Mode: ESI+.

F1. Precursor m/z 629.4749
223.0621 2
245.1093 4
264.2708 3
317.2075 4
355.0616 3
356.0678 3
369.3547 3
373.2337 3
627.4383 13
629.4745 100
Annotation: Composition C37H66NaO6+; not identified further. This scan alone may not settle the call. Eluted at 10.0 min.

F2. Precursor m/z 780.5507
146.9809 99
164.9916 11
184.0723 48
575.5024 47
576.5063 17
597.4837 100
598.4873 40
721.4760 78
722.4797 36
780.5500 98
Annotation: Ion C42H80NNaO8P+, likely [M+Na]+ of C42H80NO8P; structure open. Class: Glycerophospholipids. Eluted at 7.5 min.
Fragment ions: 780.5500: precursor; 721.4760: C39H71NaO8P+ loss of C3H9N; 575.5024: C37H67O4+; 164.9916: C2H7NaO5P+; 146.9809: C2H5NaO4P+

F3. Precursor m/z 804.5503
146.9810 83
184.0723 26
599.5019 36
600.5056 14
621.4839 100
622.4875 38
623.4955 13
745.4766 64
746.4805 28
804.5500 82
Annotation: Ion C44H80NNaO8P+, likely [M+Na]+ of C44H80NO8P; structure open. Class: Glycerophospholipids. Eluted at 8.3 min.
Fragment ions: 804.5500: precursor; 745.4766: C41H71NaO8P+ loss of C3H9N; 146.9810: C2H5NaO4P+

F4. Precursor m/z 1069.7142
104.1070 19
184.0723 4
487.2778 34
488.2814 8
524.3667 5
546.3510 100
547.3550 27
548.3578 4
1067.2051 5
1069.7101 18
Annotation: Composition C52H108N2NaO14P2+; not identified further. Much of the strong signal is not assigned to this ion. Eluted at 7.2 min.

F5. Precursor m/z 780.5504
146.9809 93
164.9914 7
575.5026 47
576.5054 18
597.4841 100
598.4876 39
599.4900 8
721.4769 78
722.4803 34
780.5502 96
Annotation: Ion C42H80NNaO8P+, likely [M+Na]+ of C42H80NO8P; structure open. Class: Glycerophospholipids. Eluted at 7.9 min.
Fragment ions: 780.5502: precursor; 721.4769: C39H71NaO8P+ loss of C3H9N; 575.5026: C37H67O4+; 164.9914: C2H7NaO5P+; 146.9809: C2H5NaO4P+

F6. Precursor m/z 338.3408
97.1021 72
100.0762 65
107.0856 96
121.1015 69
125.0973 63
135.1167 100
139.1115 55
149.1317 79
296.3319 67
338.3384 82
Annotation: Formula candidates: C22H44NO+ (62% of fragment height). If right, neutral C22H43NO, [M+H]+. If C22H44NO+: peaks explained: 149.1317 C11H17+, 139.1115 C9H15O+, 135.1167 C10H15+, 121.1015 C9H13+, 107.0856 C8H11+, 100.0762 C5H10NO+. Eluted at 9.1 min.

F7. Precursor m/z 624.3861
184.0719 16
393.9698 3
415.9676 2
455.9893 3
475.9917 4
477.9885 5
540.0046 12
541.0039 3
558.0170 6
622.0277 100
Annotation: Tentative composition C30H59NO10P+. This scan alone may not settle the call. Much of the strong signal is not assigned to this ion. Eluted at 7.3 min.

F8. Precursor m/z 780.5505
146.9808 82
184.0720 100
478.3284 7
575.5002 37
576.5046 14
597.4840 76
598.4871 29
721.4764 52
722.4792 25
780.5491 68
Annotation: Tentative composition C42H80NNaO8P+. Class: Glycerophospholipids. Eluted at 7.5 min.
Fragment ions: 721.4764: C39H71NaO8P+ loss of C3H9N; 478.3284: C24H49NO6P+; 146.9808: C2H5NaO4P+

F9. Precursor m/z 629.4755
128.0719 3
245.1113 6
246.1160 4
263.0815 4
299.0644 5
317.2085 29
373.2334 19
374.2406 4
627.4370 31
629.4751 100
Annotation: Composition C37H66NaO6+; not identified further. This scan alone may not settle the call. Eluted at 10.0 min.

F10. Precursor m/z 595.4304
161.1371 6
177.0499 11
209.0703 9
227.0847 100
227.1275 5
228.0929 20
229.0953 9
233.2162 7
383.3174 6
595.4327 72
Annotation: Tentative composition C36H60NaO5+. Eluted at 10.3 min.

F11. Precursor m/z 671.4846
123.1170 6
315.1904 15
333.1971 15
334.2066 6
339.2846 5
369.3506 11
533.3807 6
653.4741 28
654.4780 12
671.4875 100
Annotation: Tentative composition C39H68NaO7+. Eluted at 9.9 min.
Fragment ions: 671.4875: precursor; 653.4741: C39H66NaO6+ loss of H2O; 369.3506: C27H45+; 339.2846: C19H40NaO3+; 123.1170: C9H15+

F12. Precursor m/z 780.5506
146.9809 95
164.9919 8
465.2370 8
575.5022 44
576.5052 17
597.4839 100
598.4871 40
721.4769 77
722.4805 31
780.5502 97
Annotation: Ion C42H80NNaO8P+, likely [M+Na]+ of C42H80NO8P; structure open. Class: Glycerophospholipids. Eluted at 7.9 min.
Fragment ions: 780.5502: precursor; 721.4769: C39H71NaO8P+ loss of C3H9N; 465.2370: C23H39NaO6P+; 164.9919: C2H7NaO5P+; 146.9809: C2H5NaO4P+

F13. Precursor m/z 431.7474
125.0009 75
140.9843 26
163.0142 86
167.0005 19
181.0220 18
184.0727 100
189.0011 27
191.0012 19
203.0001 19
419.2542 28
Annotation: Unknown. Eluted at 8.7 min.

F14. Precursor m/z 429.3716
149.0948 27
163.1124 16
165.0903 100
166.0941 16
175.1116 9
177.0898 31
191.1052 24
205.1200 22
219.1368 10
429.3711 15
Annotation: Composition C29H49O2+; not identified further. This scan alone may not settle the call. Eluted at 9.7 min.
Fragment ions: 429.3711: precursor; 219.1368: C14H19O2+; 191.1052: C12H15O2+; 177.0898: C11H13O2+; 175.1116: C12H15O+; 165.0903: C10H13O2+; 149.0948: C10H13O+

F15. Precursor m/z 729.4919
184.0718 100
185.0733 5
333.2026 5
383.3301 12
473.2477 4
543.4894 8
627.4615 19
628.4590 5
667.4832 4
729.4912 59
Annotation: Tentative composition C40H71N2NaO6P+. Eluted at 9.8 min.
Fragment ions: 729.4912: precursor; 383.3301: C27H43O+

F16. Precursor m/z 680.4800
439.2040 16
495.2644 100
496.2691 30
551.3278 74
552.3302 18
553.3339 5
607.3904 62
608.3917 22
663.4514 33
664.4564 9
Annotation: Likely Tris(2,4-di-tert-butylphenyl)phosphate, CC(C)(C)c1ccc(OP(=O)(Oc2ccc(C(C)(C)C)cc2C(C)(C)C)Oc2ccc(C(C)(C)C)cc2C(C)(C)C)c(C(C)(C)C)c1 (C42H63O4P, [M+NH4]+). Class: Organic phosphoric acids and derivatives. Eluted at 10.8 min.
Chance of each structure for C42H63O4P [M+NH4]+: Tris(2,4-di-tert-butylphenyl)phosphate, CC(C)(C)c1ccc(OP(=O)(Oc2ccc(C(C)(C)C)cc2C(C)(C)C)Oc2ccc(C(C)(C)C)cc2C(C)(C)C)c(C(C)(C)C)c1, p=80%; something else, p=20%
Fragment ions: 663.4514: C42H64O4P+ loss of NH3; 607.3904: C38H56O4P+ loss of C4H11N; 551.3278: C34H48O4P+ loss of C8H19N; 495.2644: C30H40O4P+ loss of C12H27N; 439.2040: C26H32O4P+

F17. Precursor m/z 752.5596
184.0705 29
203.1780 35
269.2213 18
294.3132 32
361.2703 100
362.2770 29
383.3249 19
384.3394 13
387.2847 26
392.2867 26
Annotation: Composition C43H79NO7P+; not identified further. Eluted at 10.0 min.

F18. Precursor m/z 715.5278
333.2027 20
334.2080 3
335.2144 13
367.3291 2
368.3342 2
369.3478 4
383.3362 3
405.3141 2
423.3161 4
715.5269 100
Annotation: Formula candidates: C39H75N2O7S+ (87% of fragment height). Eluted at 10.6 min.

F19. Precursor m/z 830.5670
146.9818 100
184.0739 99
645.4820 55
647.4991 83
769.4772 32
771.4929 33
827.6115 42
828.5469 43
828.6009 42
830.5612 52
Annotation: Mass differences fit C3H9N to 771.4929. Eluted at 10.1 min.

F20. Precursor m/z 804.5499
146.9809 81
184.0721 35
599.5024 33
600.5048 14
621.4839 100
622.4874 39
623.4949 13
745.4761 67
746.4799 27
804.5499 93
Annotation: Ion C44H80NNaO8P+, likely [M+Na]+ of C44H80NO8P; structure open. Class: Glycerophospholipids. Eluted at 8.2 min.
Fragment ions: 804.5499: precursor; 745.4761: C41H71NaO8P+ loss of C3H9N; 599.5024: C39H67O4+; 146.9809: C2H5NaO4P+

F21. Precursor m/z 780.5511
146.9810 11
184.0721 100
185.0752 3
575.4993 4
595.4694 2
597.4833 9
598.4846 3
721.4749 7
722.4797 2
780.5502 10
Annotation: Tentative composition C42H80NNaO8P+. Class: Glycerophospholipids. Eluted at 7.3 min.
Fragment ions: 780.5502: precursor; 721.4749: C39H71NaO8P+ loss of C3H9N; 146.9810: C2H5NaO4P+

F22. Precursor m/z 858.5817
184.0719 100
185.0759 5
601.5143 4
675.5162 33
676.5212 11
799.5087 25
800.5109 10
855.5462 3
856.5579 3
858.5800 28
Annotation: Tentative composition C48H84NNaO8P+. The selected precursor is its M+2 isotope peak. Eluted at 8.3 min.

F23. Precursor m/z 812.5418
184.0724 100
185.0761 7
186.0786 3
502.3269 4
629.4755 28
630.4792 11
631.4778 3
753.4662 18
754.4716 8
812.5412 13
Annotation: Tentative composition C42H80NNaO10P+. Class: Glycerophospholipids. Eluted at 8.4 min.
Fragment ions: 812.5412: precursor; 753.4662: C39H71NaO10P+ loss of C3H9N

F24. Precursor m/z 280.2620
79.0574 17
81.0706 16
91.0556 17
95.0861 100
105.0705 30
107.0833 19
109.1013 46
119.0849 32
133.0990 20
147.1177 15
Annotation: A weak lead: FA 18:2 amide, C18H33NO, [M+H]+. This scan alone may not settle the call. Eluted at 7.4 min.
Fragment ions: 119.0849: C9H11+ loss of C9H23NO; 109.1013: C8H13+ loss of C10H21NO; 105.0705: C8H9+ loss of C10H25NO; 95.0861: C7H11+ loss of C11H23NO; 81.0706: C6H9+ loss of C12H25NO

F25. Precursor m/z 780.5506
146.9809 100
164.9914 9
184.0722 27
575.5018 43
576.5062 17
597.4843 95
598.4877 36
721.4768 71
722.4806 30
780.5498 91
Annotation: Ion C42H80NNaO8P+, likely [M+Na]+ of C42H80NO8P; structure open. Class: Glycerophospholipids. Eluted at 7.5 min.
Fragment ions: 780.5498: precursor; 721.4768: C39H71NaO8P+ loss of C3H9N; 164.9914: C2H7NaO5P+; 146.9809: C2H5NaO4P+

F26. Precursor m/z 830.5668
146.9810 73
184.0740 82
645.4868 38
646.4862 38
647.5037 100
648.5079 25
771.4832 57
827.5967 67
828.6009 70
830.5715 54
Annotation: A weak lead: PC 40:8, C48H81NO8P, [M]+. Eluted at 10.2 min.

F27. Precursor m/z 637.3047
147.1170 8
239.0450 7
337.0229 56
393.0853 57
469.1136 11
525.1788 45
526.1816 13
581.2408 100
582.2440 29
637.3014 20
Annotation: Tentative composition C33H51O8P2+. Eluted at 8.1 min.
Chance of each structure for C33H50O8P2 [M+H]+: CC(C)(C)c1ccc(OP2(=O)OCC3(CO2)COP(=O)(Oc2ccc(C(C)(C)C)cc2C(C)(C)C)OC3)c(C(C)(C)C)c1, p=47%; something else, p=53%
Fragment ions: 637.3014: precursor; 581.2408: C29H43O8P2+ loss of C4H8; 525.1788: C25H35O8P2+ loss of C8H16; 393.0853: C15H23O8P2+; 337.0229: C11H15O8P2+; 239.0450: C11H12O4P+; 147.1170: C11H15+

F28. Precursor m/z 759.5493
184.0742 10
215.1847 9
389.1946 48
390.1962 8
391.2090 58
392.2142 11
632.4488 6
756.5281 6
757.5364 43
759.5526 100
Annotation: Formula candidates: C44H75N2O8+ (70% of fragment height). Eluted at 10.9 min.

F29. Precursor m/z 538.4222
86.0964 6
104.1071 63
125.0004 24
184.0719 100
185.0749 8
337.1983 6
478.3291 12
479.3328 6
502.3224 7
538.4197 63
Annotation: Ion C28H61NO6P+, likely [M+H]+ of C28H60NO6P; structure open. This scan alone may not settle the call. Eluted at 8.3 min.
Fragment ions: 538.4197: precursor; 125.0004: C2H6O4P+; 104.1071: C5H14NO+; 86.0964: C5H12N+

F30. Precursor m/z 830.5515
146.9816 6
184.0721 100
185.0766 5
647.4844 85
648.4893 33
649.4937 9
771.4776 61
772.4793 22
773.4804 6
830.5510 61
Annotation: Tentative composition C42H82NNaO11P+. Eluted at 7.6 min.
Fragment ions: 830.5510: precursor; 771.4776: C39H73NaO11P+ loss of C3H9N; 146.9816: C2H5NaO4P+

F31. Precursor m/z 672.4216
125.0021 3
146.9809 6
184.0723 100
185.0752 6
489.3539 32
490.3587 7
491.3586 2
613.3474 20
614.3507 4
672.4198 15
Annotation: Tentative composition C33H64NNaO9P+. Eluted at 7.6 min.
Fragment ions: 672.4198: precursor; 613.3474: C30H55NaO9P+ loss of C3H9N; 146.9809: C2H5NaO4P+

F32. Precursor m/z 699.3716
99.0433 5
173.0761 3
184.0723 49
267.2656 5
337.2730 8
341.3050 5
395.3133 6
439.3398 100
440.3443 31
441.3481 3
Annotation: Formula candidates: C38H50F3N4O5+ (90% of fragment height). Eluted at 7.4 min.

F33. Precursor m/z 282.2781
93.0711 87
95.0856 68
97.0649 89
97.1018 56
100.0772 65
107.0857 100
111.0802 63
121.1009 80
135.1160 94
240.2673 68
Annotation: Ion C18H36NO+, likely [M+H]+ of C18H35NO; structure open. Class: Fatty Acyls. Eluted at 7.9 min.
Fragment ions: 240.2673: C16H34N+ loss of C2H2O; 135.1160: C10H15+ loss of C8H21NO; 121.1009: C9H13+ loss of C9H23NO; 111.0802: C7H11O+ loss of C11H25N; 107.0857: C8H11+ loss of C10H25NO; 97.1018: C7H13+ loss of C11H23NO; 97.0649: C6H9O+ loss of C12H27N; 95.0856: C7H11+ loss of C11H25NO

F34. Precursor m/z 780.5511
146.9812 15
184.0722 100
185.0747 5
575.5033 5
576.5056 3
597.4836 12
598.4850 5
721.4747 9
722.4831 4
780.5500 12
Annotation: Tentative composition C42H80NNaO8P+. Class: Glycerophospholipids. Eluted at 7.3 min.
Fragment ions: 780.5500: precursor; 721.4747: C39H71NaO8P+ loss of C3H9N; 575.5033: C37H67O4+; 146.9812: C2H5NaO4P+

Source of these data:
Species: Mus musculus
Mass spectrometer: impact
Material: caecum tissue
Extract: methanol-water (1:1)
Health: colorectal cancer
Method: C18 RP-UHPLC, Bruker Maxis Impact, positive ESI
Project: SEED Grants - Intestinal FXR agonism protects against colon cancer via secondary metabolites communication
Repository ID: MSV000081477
